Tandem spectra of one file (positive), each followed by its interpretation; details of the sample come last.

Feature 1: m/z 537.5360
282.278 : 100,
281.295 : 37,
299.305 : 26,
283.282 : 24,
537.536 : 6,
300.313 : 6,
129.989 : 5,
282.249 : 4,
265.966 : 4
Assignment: [M+H]+ of C34H68N2O2; a weak lead is N-[2-(hexadecanoylamino)ethyl]hexadecanamide, CCCCCCCCCCCCCCCC(=O)NCCNC(=O)CCCCCCCCCCCCCCC or something close to it. Class: Fatty Acyls. (p = 0.68). Retention time: 6.9 min.
Assigned peaks: 281.295 C18H37N2+; 282.278 C18H36NO+; 299.305 C18H39N2O+; 537.536 C34H69N2O2+ precursor
Possible structures for C34H68N2O2 [M+H]+ (probability): N-[2-(hexadecanoylamino)ethyl]hexadecanamide, CCCCCCCCCCCCCCCC(=O)NCCNC(=O)CCCCCCCCCCCCCCC (0.68); not listed (0.32)

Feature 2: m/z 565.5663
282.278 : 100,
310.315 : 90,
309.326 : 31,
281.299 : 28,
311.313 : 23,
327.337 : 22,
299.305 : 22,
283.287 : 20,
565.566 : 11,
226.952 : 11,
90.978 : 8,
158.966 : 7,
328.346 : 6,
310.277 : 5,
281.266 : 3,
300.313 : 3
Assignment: Likely N-[2-(hexadecanoylamino)ethyl]octadecanamide, CCCCCCCCCCCCCCCCCC(=O)NCCNC(=O)CCCCCCCCCCCCCCC or a close isomer (C36H72N2O2, [M+H]+). This scan alone may not settle the call. (p = 0.70). Retention time: 7.0 min.
Assigned peaks: 282.278 C18H36NO+; 299.305 C18H39N2O+; 309.326 C20H41N2+; 327.337 C20H43N2O+; 565.566 C36H73N2O2+ precursor
Possible structures for C36H72N2O2 [M+H]+ (probability): N-[2-(hexadecanoylamino)ethyl]octadecanamide, CCCCCCCCCCCCCCCCCC(=O)NCCNC(=O)CCCCCCCCCCCCCCC (0.70); not listed (0.30)

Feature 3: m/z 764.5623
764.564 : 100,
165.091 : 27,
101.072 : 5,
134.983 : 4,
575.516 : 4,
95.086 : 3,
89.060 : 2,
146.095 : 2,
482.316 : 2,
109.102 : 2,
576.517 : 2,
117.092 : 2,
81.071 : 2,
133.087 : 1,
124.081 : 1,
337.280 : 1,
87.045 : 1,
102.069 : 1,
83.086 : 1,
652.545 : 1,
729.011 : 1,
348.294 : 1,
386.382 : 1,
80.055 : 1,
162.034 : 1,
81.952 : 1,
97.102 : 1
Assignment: Tentative composition C42H79NNaO9+. This scan alone may not settle the call. (p = 0.56). Retention time: 7.0 min.
Assigned peaks: 81.071 C6H9+; 87.045 C4H7O2+; 95.086 C7H11+; 109.102 C8H13+; 117.092 C6H13O2+; 165.091 C10H13O2+; 764.564 C42H79NNaO9+ precursor

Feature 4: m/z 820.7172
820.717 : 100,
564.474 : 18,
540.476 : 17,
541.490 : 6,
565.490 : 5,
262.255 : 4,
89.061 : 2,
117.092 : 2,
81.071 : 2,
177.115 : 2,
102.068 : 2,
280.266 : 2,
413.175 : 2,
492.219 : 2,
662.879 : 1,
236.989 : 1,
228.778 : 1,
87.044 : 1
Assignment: By mass alone: 117.092 C6H13O2+, 89.061 C4H9O2+, 87.044 C4H7O2+, 81.071 C6H9+. No confident formula. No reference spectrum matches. Retention time: 7.0 min.

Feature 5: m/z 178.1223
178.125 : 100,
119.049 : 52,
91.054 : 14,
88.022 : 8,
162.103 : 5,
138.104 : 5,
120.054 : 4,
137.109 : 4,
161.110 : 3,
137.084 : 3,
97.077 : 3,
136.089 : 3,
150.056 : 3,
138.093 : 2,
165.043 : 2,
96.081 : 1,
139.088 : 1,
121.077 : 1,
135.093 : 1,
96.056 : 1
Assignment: Mass differences fit C3H9N to 119.049. By mass alone: 91.054 C7H7+. Commonly read as 91.054 (benzyl or tropylium), though other structures fit. Candidate ion formulas, none certain: C11H16NO+ (55% of fragment height). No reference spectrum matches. Retention time: 6.9 min.

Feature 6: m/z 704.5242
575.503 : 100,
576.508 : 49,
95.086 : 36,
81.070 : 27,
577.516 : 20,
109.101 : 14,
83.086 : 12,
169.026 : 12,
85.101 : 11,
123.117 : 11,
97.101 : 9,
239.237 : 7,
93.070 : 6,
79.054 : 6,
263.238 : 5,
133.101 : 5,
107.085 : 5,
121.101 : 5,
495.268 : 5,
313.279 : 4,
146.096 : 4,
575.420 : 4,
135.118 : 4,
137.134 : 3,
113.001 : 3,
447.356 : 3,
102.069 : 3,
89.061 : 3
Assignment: [M+NH4]+ of C38H71O8P; a weak lead is CCCCCC=CCC=CCCCCCCCC(=O)OC(COC(=O)CCCCCCCCCCCCCCC)COP(=O)(O)OC or something close to it. (p = 0.53). Retention time: 7.0 min.
Assigned peaks: 79.054 C6H7+; 81.070 C6H9+; 83.086 C6H11+; 85.101 C6H13+; 93.070 C7H9+; 95.086 C7H11+; 97.101 C7H13+; 107.085 C8H11+; 109.101 C8H13+; 121.101 C9H13+; 123.117 C9H15+; 133.101 C10H13+; 169.026 C4H10O5P+; 239.237 C16H31O+; 263.238 C18H31O+; 575.503 C37H67O4+ (loss of CH8NO4P); 577.516 C37H69O4+ (loss of CH6NO4P)
Possible structures for C38H71O8P [M+NH4]+ (probability): CCCCCC=CCC=CCCCCCCCC(=O)OC(COC(=O)CCCCCCCCCCCCCCC)COP(=O)(O)OC (0.53); CCCCCC=CCC=CCCCCCCCC(=O)OCC(COP(=O)(O)OC)OC(=O)CCCCCCCCCCCCCCC (in silico) (0.04); CCCCCC=CCCCCCCCC(=O)OCC(COP(=O)(O)OC)OC(=O)CCCCCCCC=CCCCCCCCCC (0.03); not listed (0.40)

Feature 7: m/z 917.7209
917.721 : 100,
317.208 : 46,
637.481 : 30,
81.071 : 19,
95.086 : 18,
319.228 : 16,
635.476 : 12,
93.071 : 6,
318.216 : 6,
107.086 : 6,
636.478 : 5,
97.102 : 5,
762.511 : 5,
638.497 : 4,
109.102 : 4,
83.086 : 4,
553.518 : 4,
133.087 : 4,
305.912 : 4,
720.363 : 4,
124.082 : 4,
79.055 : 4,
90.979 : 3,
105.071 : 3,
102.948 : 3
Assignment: Tentative composition C57H98NaO7+. Retention time: 7.0 min.
Assigned peaks: 79.055 C6H7+; 81.071 C6H9+; 83.086 C6H11+; 90.979 C3NaO2+; 93.071 C7H9+; 95.086 C7H11+; 97.102 C7H13+; 105.071 C8H9+; 107.086 C8H11+; 109.102 C8H13+; 317.208 C18H30NaO3+; 319.228 C20H31O3+; 553.518 C35H69O4+; 917.721 C57H98NaO7+ precursor

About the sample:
Sample origin: Zea mays with Bacillus subtilis
MS platform: Q-Exactive
Preparation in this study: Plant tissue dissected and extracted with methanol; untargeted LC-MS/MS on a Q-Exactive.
Material: corn plant tissue
Treatment: Bacillus subtilis inoculation
Extract: methanol
Project: Corn-Bacillus Interaction V
Accession: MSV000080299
